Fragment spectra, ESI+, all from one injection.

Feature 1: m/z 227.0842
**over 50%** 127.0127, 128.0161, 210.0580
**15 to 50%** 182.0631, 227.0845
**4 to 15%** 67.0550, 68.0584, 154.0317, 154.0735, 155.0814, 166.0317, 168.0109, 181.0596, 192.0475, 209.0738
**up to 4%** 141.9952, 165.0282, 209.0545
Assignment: Reads as iron adduct ion (FeC9H19N2O+). (p = 0.84). RT 2.2 min.

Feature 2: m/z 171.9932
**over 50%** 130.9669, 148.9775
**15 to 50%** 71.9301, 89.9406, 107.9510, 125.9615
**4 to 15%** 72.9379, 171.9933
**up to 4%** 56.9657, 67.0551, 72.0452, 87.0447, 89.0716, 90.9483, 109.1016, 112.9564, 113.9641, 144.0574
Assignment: Likely inorganic or metal-containing ion. (p = 0.80). RT 2.2 min.

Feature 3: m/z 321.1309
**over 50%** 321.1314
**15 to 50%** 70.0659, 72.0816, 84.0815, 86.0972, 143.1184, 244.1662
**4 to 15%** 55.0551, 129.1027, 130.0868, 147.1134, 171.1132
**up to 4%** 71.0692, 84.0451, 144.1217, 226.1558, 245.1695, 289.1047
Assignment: Low-mass fragments fit 147.1134 C6H15N2O2+, 130.0868 C6H12NO2+, 86.0972 C5H12N+, 84.0815 C5H10N+, 72.0816 C4H10N+, 70.0659 C4H8N+, 55.0551 C4H7+. Candidate ion formulas, none certain: C13H17N6O4+ (score 0.13, explains 72%). RT 2.2 min.

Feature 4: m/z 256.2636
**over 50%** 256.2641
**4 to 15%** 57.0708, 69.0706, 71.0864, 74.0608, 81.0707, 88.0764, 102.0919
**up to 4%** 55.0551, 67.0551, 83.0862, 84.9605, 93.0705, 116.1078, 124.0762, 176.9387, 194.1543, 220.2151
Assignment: Likely Palmitamide, CCCCCCCCCCCCCCCC(N)=O or a close isomer (C16H33NO, [M+H]+). Likely class: Fatty Acyls. (p = 0.81). RT 2.2 min.
Peak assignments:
- 55.0551: C4H7+
- 57.0708: C4H9+
- 67.0551: C5H7+
- 69.0706: C5H9+
- 71.0864: C5H11+
- 74.0608: C3H8NO+
- 81.0707: C6H9+
- 83.0862: C6H11+
- 88.0764: C4H10NO+
- 93.0705: C7H9+
- 102.0919: C5H12NO+
- 116.1078: C6H14NO+
- 256.2641: precursor
Ranked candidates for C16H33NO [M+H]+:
- Palmitamide, CCCCCCCCCCCCCCCC(N)=O, p=0.81
- something else, p=0.19

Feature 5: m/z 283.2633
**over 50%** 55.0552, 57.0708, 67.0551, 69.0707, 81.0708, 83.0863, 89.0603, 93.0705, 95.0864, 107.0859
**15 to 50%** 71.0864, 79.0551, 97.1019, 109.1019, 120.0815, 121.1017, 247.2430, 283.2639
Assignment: Mass differences fit 2 H2O to 247.2430. Low-mass fragments fit 109.1019 C8H13+, 97.1019 C7H13+, 95.0864 C7H11+, 89.0603 C4H9O2+, 83.0863 C6H11+, 81.0708 C6H9+, 79.0551 C6H7+, 71.0864 C5H11+, 69.0707 C5H9+, 67.0551 C5H7+, 57.0708 C4H9+, 55.0552 C4H7+. RT 2.2 min.

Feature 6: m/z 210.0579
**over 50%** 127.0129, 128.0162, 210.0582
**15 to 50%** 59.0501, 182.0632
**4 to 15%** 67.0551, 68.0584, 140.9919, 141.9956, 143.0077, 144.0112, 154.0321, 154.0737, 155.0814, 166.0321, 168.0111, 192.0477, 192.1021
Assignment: Reads as iron adduct ion (FeC9H16NO+). (p = 0.92). RT 2.2 min.

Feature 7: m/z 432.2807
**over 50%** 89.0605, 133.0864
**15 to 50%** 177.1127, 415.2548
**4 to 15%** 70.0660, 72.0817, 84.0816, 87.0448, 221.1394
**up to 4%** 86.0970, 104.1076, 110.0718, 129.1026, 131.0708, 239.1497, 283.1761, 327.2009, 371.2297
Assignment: Likely Nonaethylene glycol, OCCOCCOCCOCCOCCOCCOCCOCCOCCO (C18H38O10, [M+NH4]+). Likely class: Organooxygen compounds. (p = 0.87). RT 2.2 min.
Peak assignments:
- 87.0448: C4H7O2+
- 89.0605: C4H9O2+
- 133.0864: C6H13O3+
- 177.1127: C8H17O4+
- 221.1394: C10H21O5+
- 415.2548: C18H39O10+
Ranked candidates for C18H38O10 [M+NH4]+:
- Nonaethylene glycol, OCCOCCOCCOCCOCCOCCOCCOCCOCCO, p=0.87
- something else, p=0.13

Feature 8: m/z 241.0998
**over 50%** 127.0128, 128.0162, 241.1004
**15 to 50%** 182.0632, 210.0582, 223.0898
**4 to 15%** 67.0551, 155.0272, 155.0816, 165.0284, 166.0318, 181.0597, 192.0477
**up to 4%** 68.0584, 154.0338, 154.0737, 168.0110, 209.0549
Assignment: Reads as iron adduct ion (FeC10H21N2O+). (p = 0.90). RT 2.3 min.

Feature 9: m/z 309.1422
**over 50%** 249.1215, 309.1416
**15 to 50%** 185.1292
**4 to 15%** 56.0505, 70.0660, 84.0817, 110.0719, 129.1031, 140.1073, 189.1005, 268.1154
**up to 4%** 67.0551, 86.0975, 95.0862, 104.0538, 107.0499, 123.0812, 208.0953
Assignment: Mass differences fit C2H4O2 to 249.1215. Low-mass fragments fit 129.1031 C6H13N2O+, 123.0812 C8H11O+, 110.0719 C5H8N3+, 95.0862 C7H11+, 86.0975 C5H12N+, 84.0817 C5H10N+, 70.0660 C4H8N+, 67.0551 C5H7+, 56.0505 C3H6N+. RT 2.3 min.

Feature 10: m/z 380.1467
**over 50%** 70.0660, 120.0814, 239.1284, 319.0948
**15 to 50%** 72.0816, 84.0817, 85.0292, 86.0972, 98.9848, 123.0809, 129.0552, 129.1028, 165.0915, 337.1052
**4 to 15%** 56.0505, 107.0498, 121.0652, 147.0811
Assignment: Mass differences fit C2H8NO4P to 239.1284. Candidate ion formulas, none certain: C15H27NO8P+ (score 0.55, explains 95%); C20H23NNaO5+ (score 0.33, explains 95%). If right, neutral C15H26NO8P, [M+H]+. If C15H27NO8P+: fragment formulas: 337.1052 C13H22O8P+, 319.0948 C13H20O7P+, 239.1284 C13H19O4+, 165.0915 C10H13O2+, 147.0811 C10H11O+, 129.0552 C6H9O3+, 123.0809 C8H11O+, 121.0652 C8H9O+, 120.0814 C8H10N+, 107.0498 C7H7O+, 98.9848 H4O4P+, 86.0972 C5H12N+, 85.0292 C4H5O2+, 84.0817 C5H10N+, 72.0816 C4H10N+, 70.0660 C4H8N+, 56.0505 C3H6N+. RT 2.3 min.

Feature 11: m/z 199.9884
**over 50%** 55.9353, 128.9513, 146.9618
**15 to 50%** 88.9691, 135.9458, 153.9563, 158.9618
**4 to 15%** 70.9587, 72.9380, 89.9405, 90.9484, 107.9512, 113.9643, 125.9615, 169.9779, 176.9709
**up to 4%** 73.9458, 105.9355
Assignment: Likely inorganic or metal-containing ion. (p = 0.80). RT 2.3 min.

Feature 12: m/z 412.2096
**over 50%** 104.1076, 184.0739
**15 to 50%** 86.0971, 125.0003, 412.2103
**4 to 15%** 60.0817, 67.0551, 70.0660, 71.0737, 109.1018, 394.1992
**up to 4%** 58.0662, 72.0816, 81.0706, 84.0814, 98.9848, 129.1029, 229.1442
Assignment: Tentatively the lipid LPC 9:1;O (C17H34NO8P, [M+H]+). (p = 0.76). RT 2.3 min.
Peak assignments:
- 60.0817: C3H10N+
- 67.0551: C5H7+
- 70.0660: C4H8N+
- 86.0971: C5H12N+
- 104.1076: C5H14NO+
- 109.1018: C8H13+
- 125.0003: C2H6O4P+
- 184.0739: C5H15NO4P+
- 412.2103: precursor

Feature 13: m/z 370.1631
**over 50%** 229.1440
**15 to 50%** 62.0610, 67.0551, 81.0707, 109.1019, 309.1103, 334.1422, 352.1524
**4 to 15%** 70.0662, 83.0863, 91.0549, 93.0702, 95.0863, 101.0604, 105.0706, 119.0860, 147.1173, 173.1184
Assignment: Tentatively the lipid LPE 9:1;O (C14H28NO8P, [M+H]+). (p = 0.91). RT 2.3 min.
Peak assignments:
- 62.0610: C2H8NO+
- 67.0551: C5H7+
- 70.0662: C4H8N+
- 81.0707: C6H9+
- 83.0863: C6H11+
- 91.0549: C7H7+
- 93.0702: C7H9+
- 95.0863: C7H11+
- 101.0604: C5H9O2+
- 105.0706: C8H9+
- 109.1019: C8H13+
- 119.0860: C9H11+
- 147.1173: C11H15+
- 173.1184: C9H17O3+
- 229.1440: C12H21O4+
- 309.1103: C12H22O7P+
- 334.1422: C14H25NO6P+

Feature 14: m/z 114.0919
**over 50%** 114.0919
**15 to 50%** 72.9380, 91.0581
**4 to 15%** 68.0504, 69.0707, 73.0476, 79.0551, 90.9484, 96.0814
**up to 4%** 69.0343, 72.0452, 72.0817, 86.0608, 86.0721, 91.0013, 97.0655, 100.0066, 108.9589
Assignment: Ion formula C6H12NO+; adduct and structure open. This scan alone may not settle the call. RT 2.3 min.

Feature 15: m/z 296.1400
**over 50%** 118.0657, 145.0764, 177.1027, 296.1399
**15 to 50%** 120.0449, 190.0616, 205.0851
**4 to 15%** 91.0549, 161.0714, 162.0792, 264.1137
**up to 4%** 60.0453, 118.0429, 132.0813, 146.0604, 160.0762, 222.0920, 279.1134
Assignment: Candidate ion formulas, none certain: C17H18N3O2+ (score 0.89, explains 96%). If right, neutral C17H17N3O2, [M+H]+. If C17H18N3O2+: fragment formulas: 264.1137 C16H14N3O+, 190.0616 C9H8N3O2+, 177.1027 C10H13N2O+, 161.0714 C9H9N2O+, 145.0764 C9H9N2+, 120.0449 C7H6NO+, 118.0657 C8H8N+, 91.0549 C7H7+. RT 2.3 min.

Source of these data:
Organism: Mus musculus
MS platform: Q Exactive Plus
Study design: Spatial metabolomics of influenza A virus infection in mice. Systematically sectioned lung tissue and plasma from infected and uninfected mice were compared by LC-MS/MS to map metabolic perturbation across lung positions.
Material: lung tissue
Method: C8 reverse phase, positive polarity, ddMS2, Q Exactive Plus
Health: influenza
Latitude and longitude as deposited: 35.19 N, 97.44 W
Extract: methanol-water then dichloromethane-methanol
Treatment: influenza A virus infection
Data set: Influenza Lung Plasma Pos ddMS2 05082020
